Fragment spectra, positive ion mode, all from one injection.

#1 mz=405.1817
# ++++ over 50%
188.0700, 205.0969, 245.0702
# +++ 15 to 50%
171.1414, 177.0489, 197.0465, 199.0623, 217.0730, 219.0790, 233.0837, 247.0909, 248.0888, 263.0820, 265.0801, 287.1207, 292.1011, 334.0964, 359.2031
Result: Formula candidates: C16H29N4O6S+ 0.12. tR 1.2 min.

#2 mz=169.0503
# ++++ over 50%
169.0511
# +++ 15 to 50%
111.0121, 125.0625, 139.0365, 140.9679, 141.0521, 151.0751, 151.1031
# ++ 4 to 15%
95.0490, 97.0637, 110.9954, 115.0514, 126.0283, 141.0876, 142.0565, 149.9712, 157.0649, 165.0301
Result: Best ion formula, uncertain: C8H9O4+. A better scan would help confirm this. Much of the strong signal is not assigned to this ion. tR 1.4 min.

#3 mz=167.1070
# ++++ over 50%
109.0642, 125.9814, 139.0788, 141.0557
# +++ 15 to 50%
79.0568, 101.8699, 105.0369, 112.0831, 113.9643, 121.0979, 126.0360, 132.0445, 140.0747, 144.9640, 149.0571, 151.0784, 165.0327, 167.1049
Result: Best ion formula, uncertain: C10H15O2+. Much of the strong signal is not assigned to this ion. tR 1.8 min.

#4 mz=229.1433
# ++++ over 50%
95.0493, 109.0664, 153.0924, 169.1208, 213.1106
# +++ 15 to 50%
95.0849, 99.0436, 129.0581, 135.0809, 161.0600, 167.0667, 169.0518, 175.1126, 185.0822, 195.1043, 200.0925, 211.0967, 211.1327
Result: Best ion formula, uncertain: C12H21O4+. Estimated probability 0.86. tR 2.2 min.
Peak assignments: m/z 213.1106 C11H17O4+ (CH4 lost); m/z 211.1327 C12H19O3+ (H2O lost); m/z 185.0822 C9H13O4+ (C3H8 lost); m/z 175.1126 C12H15O+ (3 H2O lost); m/z 169.1208 C10H17O2+ (C2H4O2 lost); m/z 153.0924 C9H13O2+ (C3H8O2 lost); m/z 135.0809 C9H11O+ (C3H10O3 lost); m/z 109.0664 C7H9O+ (C5H12O3 lost); m/z 99.0436 C5H7O2+ (C7H14O2 lost); m/z 95.0849 C7H11+ (C5H10O4 lost); m/z 95.0493 C6H7O+ (C6H14O3 lost)

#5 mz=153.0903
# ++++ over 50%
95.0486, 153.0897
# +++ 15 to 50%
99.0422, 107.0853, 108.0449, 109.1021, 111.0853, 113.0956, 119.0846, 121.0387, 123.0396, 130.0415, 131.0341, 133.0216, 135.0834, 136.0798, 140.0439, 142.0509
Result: Best ion formula, uncertain: C9H13O2+. tR 2.2 min.

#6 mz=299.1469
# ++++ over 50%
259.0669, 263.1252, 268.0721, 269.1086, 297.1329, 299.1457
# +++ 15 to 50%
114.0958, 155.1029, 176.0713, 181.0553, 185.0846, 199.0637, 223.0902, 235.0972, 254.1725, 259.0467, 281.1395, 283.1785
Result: Best ion formula, uncertain: C13H24NaO6+. This spectrum alone may not be enough to confirm it. Much of the strong signal is not assigned to this ion. tR 2.3 min.

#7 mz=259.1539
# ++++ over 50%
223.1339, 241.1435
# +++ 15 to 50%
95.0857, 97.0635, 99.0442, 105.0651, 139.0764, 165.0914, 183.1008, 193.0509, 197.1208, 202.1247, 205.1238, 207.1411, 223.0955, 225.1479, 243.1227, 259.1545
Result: Best ion formula, uncertain: C13H23O5+. tR 2.6 min.

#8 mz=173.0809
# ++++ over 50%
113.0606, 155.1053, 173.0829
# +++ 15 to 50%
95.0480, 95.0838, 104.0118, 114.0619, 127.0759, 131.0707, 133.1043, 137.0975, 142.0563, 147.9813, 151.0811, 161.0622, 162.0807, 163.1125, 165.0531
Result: Precursor loses C2H2O to 131.0707, CH2O2 to 127.0759, C2H4O2 to 113.0606. tR 2.6 min.

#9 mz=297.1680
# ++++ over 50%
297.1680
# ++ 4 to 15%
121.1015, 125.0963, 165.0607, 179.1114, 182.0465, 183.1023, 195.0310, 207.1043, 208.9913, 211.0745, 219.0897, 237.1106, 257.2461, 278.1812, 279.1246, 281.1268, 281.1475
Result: Best ion formula, uncertain: C16H25O5+. This spectrum alone may not be enough to confirm it. tR 2.7 min.

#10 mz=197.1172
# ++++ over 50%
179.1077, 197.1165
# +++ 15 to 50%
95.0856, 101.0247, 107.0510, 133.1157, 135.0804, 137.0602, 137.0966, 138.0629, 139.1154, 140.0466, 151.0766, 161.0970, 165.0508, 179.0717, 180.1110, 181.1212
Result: Ion formula C11H17O3+; adduct and structure open. tR 2.9 min.

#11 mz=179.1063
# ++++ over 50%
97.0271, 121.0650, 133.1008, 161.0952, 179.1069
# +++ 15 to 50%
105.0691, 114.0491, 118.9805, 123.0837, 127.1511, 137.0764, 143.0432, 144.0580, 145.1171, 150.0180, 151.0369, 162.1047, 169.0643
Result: Ion formula C11H15O2+; adduct and structure open. Much of the strong signal is not assigned to this ion. tR 2.9 min.

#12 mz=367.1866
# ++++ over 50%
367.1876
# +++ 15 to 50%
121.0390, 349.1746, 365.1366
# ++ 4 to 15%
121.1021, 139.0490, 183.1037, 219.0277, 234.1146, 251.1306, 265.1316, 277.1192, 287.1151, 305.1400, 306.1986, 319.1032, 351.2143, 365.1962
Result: Precursor loses H2O to 349.1746. Small ions: 121.1021 C9H13+. tR 3.0 min.

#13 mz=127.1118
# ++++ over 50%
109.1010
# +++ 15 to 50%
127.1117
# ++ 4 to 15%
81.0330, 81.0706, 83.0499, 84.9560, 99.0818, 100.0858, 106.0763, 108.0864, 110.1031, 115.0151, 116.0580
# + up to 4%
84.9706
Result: Likely formula C8H14O ([M+H]+, ion C8H15O+). Estimated probability 0.84. tR 3.0 min.
Peak assignments: m/z 127.1117 precursor; m/z 109.1010 C8H13+ (H2O lost); m/z 99.0818 C6H11O+ (C2H4 lost); m/z 83.0499 C5H7O+ (C3H8 lost); m/z 81.0706 C6H9+ (C2H6O lost)

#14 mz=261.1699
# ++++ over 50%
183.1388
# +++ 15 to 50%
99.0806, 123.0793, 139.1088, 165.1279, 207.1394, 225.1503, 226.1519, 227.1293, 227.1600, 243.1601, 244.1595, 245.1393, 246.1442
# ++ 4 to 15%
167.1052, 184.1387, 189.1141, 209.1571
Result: Best ion formula, uncertain: C13H25O5+. Estimated probability 0.74. tR 3.3 min.
Peak assignments: m/z 245.1393 C12H21O5+ (CH4 lost); m/z 243.1601 C13H23O4+ (H2O lost); m/z 227.1293 C12H19O4+ (CH6O lost); m/z 225.1503 C13H21O3+ (2 H2O lost); m/z 207.1394 C13H19O2+ (3 H2O lost); m/z 189.1141 C9H17O4+ (C4H8O lost); m/z 183.1388 C11H19O2+ (C2H6O3 lost); m/z 167.1052 C10H15O2+ (C3H10O3 lost); m/z 165.1279 C11H17O+ (C2H8O4 lost); m/z 123.0793 C8H11O+ (C5H14O4 lost); m/z 99.0806 C6H11O+ (C7H14O4 lost)

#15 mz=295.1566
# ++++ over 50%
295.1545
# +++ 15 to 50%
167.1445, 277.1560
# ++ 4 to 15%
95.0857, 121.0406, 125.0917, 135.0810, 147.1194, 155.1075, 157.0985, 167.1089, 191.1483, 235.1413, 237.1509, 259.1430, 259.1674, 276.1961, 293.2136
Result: Small ions: 167.1445 C11H19O+, 95.0857 C7H11+. tR 3.6 min.

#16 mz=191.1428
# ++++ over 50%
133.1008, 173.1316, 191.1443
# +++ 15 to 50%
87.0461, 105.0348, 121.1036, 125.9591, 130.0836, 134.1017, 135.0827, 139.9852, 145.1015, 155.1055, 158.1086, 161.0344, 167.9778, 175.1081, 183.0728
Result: Best ion formula, uncertain: C13H19O+. Much of the strong signal is not assigned to this ion. tR 3.8 min.

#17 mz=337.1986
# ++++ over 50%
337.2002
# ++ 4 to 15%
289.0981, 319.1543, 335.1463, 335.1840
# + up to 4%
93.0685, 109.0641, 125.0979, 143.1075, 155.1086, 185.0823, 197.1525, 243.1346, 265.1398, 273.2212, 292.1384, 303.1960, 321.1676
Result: Best ion formula, uncertain: C17H30NaO5+. This spectrum alone may not be enough to confirm it. tR 3.8 min.

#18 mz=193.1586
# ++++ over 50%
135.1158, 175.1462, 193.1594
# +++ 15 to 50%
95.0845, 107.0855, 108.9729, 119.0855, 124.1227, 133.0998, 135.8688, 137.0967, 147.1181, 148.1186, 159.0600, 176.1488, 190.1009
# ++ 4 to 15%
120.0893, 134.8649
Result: Ion formula C13H21O+; adduct and structure open. tR 4.0 min.

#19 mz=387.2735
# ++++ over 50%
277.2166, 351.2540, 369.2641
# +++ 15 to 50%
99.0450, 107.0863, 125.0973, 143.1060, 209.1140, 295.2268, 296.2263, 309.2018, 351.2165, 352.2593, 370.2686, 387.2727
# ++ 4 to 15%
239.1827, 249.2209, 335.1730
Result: Formula candidates: C21H39O6+ 0.87; C19H40NaO6+ 0.09. The first would be C21H38O6 as [M+H]+. Assuming C21H39O6+: peaks explained: 369.2641 C21H37O5+, 351.2540 C21H35O4+, 295.2268 C18H31O3+, 277.2166 C18H29O2+, 249.2209 C17H29O+, 143.1060 C8H15O2+, 125.0973 C8H13O+, 107.0863 C8H11+, 99.0450 C5H7O2+. Precursor loses H2O to 369.2641, 2 H2O to 351.2540. tR 4.1 min.

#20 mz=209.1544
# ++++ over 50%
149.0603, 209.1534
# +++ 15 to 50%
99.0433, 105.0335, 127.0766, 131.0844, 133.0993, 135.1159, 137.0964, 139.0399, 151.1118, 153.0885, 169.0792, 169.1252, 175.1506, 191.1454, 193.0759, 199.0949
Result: Best ion formula, uncertain: C13H21O2+. Much of the strong signal is not assigned to this ion. tR 4.4 min.

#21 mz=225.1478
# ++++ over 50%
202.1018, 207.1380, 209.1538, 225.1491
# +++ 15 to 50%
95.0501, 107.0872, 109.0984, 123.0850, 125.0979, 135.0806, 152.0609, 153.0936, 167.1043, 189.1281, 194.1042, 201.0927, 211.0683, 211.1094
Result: Best ion formula, uncertain: C13H21O3+. Much of the strong signal is not assigned to this ion. tR 4.5 min.

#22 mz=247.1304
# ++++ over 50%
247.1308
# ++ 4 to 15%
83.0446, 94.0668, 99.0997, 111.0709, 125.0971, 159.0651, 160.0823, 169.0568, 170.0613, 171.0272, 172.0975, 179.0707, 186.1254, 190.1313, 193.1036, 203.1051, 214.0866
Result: Best ion formula, uncertain: C13H20NaO3+. Another ion of the same compound would help confirm this. tR 4.5 min.

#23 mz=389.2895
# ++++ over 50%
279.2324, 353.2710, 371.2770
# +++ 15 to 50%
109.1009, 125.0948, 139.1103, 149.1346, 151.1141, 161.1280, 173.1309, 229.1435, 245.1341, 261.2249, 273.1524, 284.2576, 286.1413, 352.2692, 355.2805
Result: Precursor loses H2O to 371.2770. tR 5.1 min.

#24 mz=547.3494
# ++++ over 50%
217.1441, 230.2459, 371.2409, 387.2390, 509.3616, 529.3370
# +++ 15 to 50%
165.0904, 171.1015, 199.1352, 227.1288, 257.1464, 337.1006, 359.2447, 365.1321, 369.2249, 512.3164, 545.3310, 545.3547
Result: Precursor loses H2O to 529.3370. tR 5.2 min.

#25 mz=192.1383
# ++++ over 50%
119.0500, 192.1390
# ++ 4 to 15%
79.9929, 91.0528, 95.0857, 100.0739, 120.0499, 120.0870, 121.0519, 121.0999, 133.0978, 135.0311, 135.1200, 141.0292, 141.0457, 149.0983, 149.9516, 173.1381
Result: Ion formula C12H18NO+; adduct and structure open. tR 5.3 min.

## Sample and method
Organism: Homo sapiens
Instrument: maXis (Bruker Daltonics maXis series)
Preparation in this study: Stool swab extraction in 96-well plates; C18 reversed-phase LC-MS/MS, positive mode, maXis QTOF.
Material: human stool
Dataset: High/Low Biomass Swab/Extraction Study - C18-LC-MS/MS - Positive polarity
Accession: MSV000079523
